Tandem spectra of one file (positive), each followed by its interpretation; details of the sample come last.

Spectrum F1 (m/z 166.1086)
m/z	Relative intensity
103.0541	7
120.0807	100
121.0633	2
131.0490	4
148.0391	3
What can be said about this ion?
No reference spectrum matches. No confident formula. Low-mass fragments fit 120.0807 C8H10N+. Often a marker: 120.0807 (phenylalanine immonium); isomers are possible. Observed at 1.0 min.

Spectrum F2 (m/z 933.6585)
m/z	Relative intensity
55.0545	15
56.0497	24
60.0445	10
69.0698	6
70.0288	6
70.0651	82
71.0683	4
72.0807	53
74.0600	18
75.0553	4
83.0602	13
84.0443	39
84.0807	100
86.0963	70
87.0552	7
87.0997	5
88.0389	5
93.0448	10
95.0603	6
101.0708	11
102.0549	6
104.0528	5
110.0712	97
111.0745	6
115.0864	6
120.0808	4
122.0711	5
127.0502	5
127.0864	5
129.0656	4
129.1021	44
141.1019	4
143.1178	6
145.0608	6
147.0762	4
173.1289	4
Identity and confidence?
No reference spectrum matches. No confident formula. Low-mass fragments fit 145.0608 C5H9N2O3+, 143.1178 C7H15N2O+, 129.1021 C6H13N2O+, 115.0864 C5H11N2O+, 110.0712 C5H8N3+, 102.0549 C4H8NO2+, 101.0708 C4H9N2O+, 95.0603 C5H7N2+, 93.0448 C5H5N2+, 87.0552 C3H7N2O+, 86.0963 C5H12N+, 84.0807 C5H10N+, 84.0443 C4H6NO+, 83.0602 C4H7N2+, 74.0600 C3H8NO+, 72.0807 C4H10N+, 70.0651 C4H8N+, 70.0288 C3H4NO+, 69.0698 C5H9+, 60.0445 C2H6NO+, 56.0497 C3H6N+, 55.0545 C4H7+. Often a marker: 110.0712 (histidine immonium), 86.0963 (leucine or isoleucine immonium), 84.0807 (lysine or pipecolate immonium); isomers are possible. Observed at 4.2 min.

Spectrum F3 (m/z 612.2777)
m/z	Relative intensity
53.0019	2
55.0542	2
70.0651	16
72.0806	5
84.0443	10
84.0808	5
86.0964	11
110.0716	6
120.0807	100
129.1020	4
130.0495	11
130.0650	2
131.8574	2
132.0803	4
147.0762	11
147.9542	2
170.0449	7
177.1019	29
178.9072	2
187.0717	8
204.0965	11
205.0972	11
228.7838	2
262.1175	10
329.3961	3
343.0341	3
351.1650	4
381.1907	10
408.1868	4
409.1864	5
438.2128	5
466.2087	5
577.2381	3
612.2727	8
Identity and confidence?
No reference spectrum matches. No confident formula. Low-mass fragments fit 147.0762 C5H11N2O3+, 130.0495 C5H8NO3+, 120.0807 C8H10N+, 86.0964 C5H12N+, 84.0808 C5H10N+, 84.0443 C4H6NO+, 70.0651 C4H8N+. Often a marker: 120.0807 (phenylalanine immonium), 70.0651 (proline immonium); isomers are possible. Observed at 4.1 min.

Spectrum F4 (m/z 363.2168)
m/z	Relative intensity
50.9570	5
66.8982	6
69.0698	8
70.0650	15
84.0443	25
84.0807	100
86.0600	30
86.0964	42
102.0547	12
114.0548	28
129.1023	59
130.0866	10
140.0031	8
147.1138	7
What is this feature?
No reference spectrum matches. No confident formula. Low-mass fragments fit 130.0866 C6H12NO2+, 129.1023 C6H13N2O+, 114.0548 C5H8NO2+, 102.0547 C4H8NO2+, 86.0964 C5H12N+, 86.0600 C4H8NO+, 84.0807 C5H10N+, 84.0443 C4H6NO+, 70.0650 C4H8N+, 69.0698 C5H9+. Often a marker: 86.0964 (leucine or isoleucine immonium), 84.0807 (lysine or pipecolate immonium), 84.0443 (glutamate or glutamine fragment); isomers are possible. Observed at 3.5 min.

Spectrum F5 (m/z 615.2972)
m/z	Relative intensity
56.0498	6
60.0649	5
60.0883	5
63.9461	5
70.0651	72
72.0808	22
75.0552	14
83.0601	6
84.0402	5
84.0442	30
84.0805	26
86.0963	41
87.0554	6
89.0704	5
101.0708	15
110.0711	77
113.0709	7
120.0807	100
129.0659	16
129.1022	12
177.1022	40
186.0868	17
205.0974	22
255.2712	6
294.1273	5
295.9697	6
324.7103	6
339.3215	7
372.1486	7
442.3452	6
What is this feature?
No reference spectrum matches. No confident formula. Low-mass fragments fit 129.1022 C6H13N2O+, 129.0659 C5H9N2O2+, 120.0807 C8H10N+, 113.0709 C5H9N2O+, 110.0711 C5H8N3+, 101.0708 C4H9N2O+, 89.0704 C3H9N2O+, 87.0554 C3H7N2O+, 86.0963 C5H12N+, 84.0805 C5H10N+, 84.0442 C4H6NO+, 83.0601 C4H7N2+, 75.0552 C2H7N2O+, 72.0808 C4H10N+, 70.0651 C4H8N+, 56.0498 C3H6N+. Often a marker: 120.0807 (phenylalanine immonium), 110.0711 (histidine immonium), 86.0963 (leucine or isoleucine immonium); isomers are possible. Observed at 3.8 min.

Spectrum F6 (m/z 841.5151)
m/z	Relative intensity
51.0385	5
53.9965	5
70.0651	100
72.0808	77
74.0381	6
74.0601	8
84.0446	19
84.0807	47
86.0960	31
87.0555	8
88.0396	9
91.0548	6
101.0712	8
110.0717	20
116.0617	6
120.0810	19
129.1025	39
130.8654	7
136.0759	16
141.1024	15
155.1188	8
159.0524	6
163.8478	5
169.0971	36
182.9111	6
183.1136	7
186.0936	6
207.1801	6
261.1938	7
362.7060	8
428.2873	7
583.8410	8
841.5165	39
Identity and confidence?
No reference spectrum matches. No confident formula. Low-mass fragments fit 169.0971 C8H13N2O2+, 141.1024 C7H13N2O+, 136.0759 C8H10NO+, 129.1025 C6H13N2O+, 120.0810 C8H10N+, 101.0712 C4H9N2O+, 91.0548 C7H7+, 88.0396 C3H6NO2+, 87.0555 C3H7N2O+, 86.0960 C5H12N+, 84.0807 C5H10N+, 84.0446 C4H6NO+, 74.0601 C3H8NO+, 72.0808 C4H10N+, 70.0651 C4H8N+. Often a marker: 136.0759 (tyrosine immonium), 120.0810 (phenylalanine immonium), 86.0960 (leucine or isoleucine immonium); isomers are possible. Observed at 4.1 min.

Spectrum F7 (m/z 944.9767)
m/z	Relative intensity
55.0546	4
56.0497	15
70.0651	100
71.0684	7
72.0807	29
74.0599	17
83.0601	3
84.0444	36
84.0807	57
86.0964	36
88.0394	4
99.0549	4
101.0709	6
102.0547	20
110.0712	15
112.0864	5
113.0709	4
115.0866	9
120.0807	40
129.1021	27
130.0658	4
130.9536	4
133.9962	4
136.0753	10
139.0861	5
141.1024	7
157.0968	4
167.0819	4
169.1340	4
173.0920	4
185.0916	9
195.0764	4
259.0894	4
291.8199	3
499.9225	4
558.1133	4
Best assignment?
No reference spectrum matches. No confident formula. Low-mass fragments fit 141.1024 C7H13N2O+, 129.1021 C6H13N2O+, 120.0807 C8H10N+, 115.0866 C5H11N2O+, 110.0712 C5H8N3+, 102.0547 C4H8NO2+, 101.0709 C4H9N2O+, 86.0964 C5H12N+, 84.0807 C5H10N+, 84.0444 C4H6NO+, 74.0599 C3H8NO+, 72.0807 C4H10N+, 70.0651 C4H8N+, 56.0497 C3H6N+. Often a marker: 120.0807 (phenylalanine immonium), 110.0712 (histidine immonium), 86.0964 (leucine or isoleucine immonium); isomers are possible. Observed at 4.2 min.

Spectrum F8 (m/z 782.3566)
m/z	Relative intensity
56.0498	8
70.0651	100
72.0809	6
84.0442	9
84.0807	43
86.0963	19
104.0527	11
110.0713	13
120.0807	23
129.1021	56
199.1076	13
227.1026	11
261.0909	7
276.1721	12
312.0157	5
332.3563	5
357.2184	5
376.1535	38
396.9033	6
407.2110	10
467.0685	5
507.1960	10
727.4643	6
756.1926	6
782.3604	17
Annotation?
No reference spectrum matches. No confident formula. Low-mass fragments fit 129.1021 C6H13N2O+, 120.0807 C8H10N+, 110.0713 C5H8N3+, 86.0963 C5H12N+, 84.0807 C5H10N+, 84.0442 C4H6NO+, 72.0809 C4H10N+, 70.0651 C4H8N+, 56.0498 C3H6N+. Often a marker: 120.0807 (phenylalanine immonium), 86.0963 (leucine or isoleucine immonium), 84.0807 (lysine or pipecolate immonium); isomers are possible. Observed at 4.1 min.

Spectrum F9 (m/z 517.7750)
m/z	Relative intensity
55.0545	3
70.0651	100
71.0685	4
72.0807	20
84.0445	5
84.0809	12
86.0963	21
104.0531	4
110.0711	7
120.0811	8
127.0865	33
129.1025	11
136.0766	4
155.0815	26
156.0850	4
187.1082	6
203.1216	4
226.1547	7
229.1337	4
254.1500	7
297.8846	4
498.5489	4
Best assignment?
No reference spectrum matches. No confident formula. Low-mass fragments fit 155.0815 C7H11N2O2+, 129.1025 C6H13N2O+, 127.0865 C6H11N2O+, 120.0811 C8H10N+, 110.0711 C5H8N3+, 86.0963 C5H12N+, 84.0809 C5H10N+, 84.0445 C4H6NO+, 72.0807 C4H10N+, 70.0651 C4H8N+. Often a marker: 86.0963 (leucine or isoleucine immonium), 70.0651 (proline immonium); isomers are possible. Observed at 3.9 min.

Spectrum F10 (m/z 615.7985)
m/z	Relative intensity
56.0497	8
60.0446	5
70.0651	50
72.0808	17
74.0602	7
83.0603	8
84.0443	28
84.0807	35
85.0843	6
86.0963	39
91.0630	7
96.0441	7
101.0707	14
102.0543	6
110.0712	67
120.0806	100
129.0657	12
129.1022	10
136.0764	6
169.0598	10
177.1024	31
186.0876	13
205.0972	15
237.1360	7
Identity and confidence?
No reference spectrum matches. No confident formula. Low-mass fragments fit 169.0598 C7H9N2O3+, 129.1022 C6H13N2O+, 129.0657 C5H9N2O2+, 120.0806 C8H10N+, 110.0712 C5H8N3+, 102.0543 C4H8NO2+, 101.0707 C4H9N2O+, 86.0963 C5H12N+, 84.0807 C5H10N+, 84.0443 C4H6NO+, 83.0603 C4H7N2+, 74.0602 C3H8NO+, 72.0808 C4H10N+, 70.0651 C4H8N+, 60.0446 C2H6NO+, 56.0497 C3H6N+. Often a marker: 120.0806 (phenylalanine immonium), 110.0712 (histidine immonium), 86.0963 (leucine or isoleucine immonium); isomers are possible. Observed at 3.8 min.

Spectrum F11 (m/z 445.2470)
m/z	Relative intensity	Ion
55.0181	3
55.0544	6	C4H7+
60.0444	8	C2H6NO+
70.0651	100	C4H8N+
71.0685	5
71.0904	4
72.0807	62	C4H10N+
84.0804	9	C5H10N+
86.0963	64	C5H12N+
87.0549	11	C3H7N2O+
104.0522	6	C4H10NS+
110.0714	13	C5H8N3+
113.0717	5	C5H9N2O+
115.0865	5	C5H11N2O+
120.0800	5	C8H10N+
127.0864	12	C6H11N2O+
141.1022	28	C7H13N2O+
143.0814	6	C6H11N2O2+
169.0971	13	C8H13N2O2+
175.1188	5	C6H15N4O2+
186.1235	38	C8H16N3O2+
214.1190	11	C9H16N3O3+
280.7181	6
338.6925	24
339.1960	5	C14H31N2O5S+ (C6H6N2 lost)
391.0820	4
400.6652	5
406.3878	5
What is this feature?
Tentative composition C20H37N4O5S+. Another ion of the same compound would help confirm this. Observed at 3.9 min.

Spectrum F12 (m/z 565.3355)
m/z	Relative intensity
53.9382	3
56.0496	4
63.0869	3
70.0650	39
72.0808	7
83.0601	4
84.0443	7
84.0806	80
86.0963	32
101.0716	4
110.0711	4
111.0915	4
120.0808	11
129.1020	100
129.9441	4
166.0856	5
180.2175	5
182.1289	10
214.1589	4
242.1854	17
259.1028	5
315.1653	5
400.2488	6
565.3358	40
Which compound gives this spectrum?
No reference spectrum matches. No confident formula. Low-mass fragments fit 129.1020 C6H13N2O+, 120.0808 C8H10N+, 86.0963 C5H12N+, 84.0806 C5H10N+, 84.0443 C4H6NO+, 72.0808 C4H10N+, 70.0650 C4H8N+. Often a marker: 86.0963 (leucine or isoleucine immonium), 84.0806 (lysine or pipecolate immonium), 70.0650 (proline immonium); isomers are possible. Observed at 3.6 min.

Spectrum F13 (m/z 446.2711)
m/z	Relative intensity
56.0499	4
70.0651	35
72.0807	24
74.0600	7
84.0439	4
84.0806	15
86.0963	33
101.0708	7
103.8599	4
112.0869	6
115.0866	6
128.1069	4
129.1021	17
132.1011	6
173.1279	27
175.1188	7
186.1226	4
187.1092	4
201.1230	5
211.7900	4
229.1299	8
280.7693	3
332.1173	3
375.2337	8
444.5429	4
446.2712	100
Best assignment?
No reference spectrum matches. No confident formula. Low-mass fragments fit 129.1021 C6H13N2O+, 128.1069 C7H14NO+, 115.0866 C5H11N2O+, 112.0869 C5H10N3+, 101.0708 C4H9N2O+, 86.0963 C5H12N+, 84.0806 C5H10N+, 84.0439 C4H6NO+, 74.0600 C3H8NO+, 72.0807 C4H10N+, 70.0651 C4H8N+, 56.0499 C3H6N+. Often a marker: 86.0963 (leucine or isoleucine immonium), 84.0806 (lysine or pipecolate immonium), 70.0651 (proline immonium); isomers are possible. Observed at 1.1 min.

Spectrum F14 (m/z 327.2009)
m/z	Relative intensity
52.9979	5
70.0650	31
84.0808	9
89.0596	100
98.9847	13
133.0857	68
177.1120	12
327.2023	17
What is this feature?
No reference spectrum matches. No confident formula. Low-mass fragments fit 133.0857 C6H13O3+, 89.0596 C4H9O2+, 84.0808 C5H10N+, 70.0650 C4H8N+. Often a marker: 133.0857 (polyethylene glycol unit), 89.0596 (polyethylene glycol unit), 70.0650 (proline immonium); isomers are possible. Observed at 3.7 min.

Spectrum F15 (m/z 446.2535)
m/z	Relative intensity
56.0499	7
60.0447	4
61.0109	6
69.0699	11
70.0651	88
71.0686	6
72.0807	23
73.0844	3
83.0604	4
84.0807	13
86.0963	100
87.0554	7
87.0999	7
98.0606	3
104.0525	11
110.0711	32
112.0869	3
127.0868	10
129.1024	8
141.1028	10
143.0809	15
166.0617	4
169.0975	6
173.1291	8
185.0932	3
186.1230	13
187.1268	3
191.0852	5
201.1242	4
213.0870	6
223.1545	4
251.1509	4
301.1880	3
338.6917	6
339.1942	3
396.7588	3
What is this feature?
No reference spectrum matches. No confident formula. Low-mass fragments fit 143.0809 C6H11N2O2+, 141.1028 C7H13N2O+, 129.1024 C6H13N2O+, 127.0868 C6H11N2O+, 110.0711 C5H8N3+, 87.0554 C3H7N2O+, 86.0963 C5H12N+, 84.0807 C5H10N+, 72.0807 C4H10N+, 70.0651 C4H8N+, 69.0699 C5H9+, 56.0499 C3H6N+. Often a marker: 110.0711 (histidine immonium), 86.0963 (leucine or isoleucine immonium), 70.0651 (proline immonium); isomers are possible. Observed at 3.9 min.

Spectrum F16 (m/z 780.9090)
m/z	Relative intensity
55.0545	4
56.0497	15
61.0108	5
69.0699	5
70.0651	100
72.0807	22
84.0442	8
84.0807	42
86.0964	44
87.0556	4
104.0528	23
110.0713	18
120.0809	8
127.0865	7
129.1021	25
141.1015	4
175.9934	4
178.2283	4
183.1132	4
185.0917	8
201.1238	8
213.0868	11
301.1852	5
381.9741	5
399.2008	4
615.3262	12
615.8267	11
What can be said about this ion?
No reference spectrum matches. No confident formula. Low-mass fragments fit 129.1021 C6H13N2O+, 127.0865 C6H11N2O+, 120.0809 C8H10N+, 86.0964 C5H12N+, 84.0807 C5H10N+, 84.0442 C4H6NO+, 72.0807 C4H10N+, 70.0651 C4H8N+, 56.0497 C3H6N+. Often a marker: 86.0964 (leucine or isoleucine immonium), 84.0807 (lysine or pipecolate immonium), 70.0651 (proline immonium); isomers are possible. Observed at 4.2 min.

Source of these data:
Organism or sample type: Mus musculus
Instrument: Q Exactive
Genotype: wild type
Material: cecum
Extract: 70% methanol
Title: BAAT knockout mouse metabolome
Accession: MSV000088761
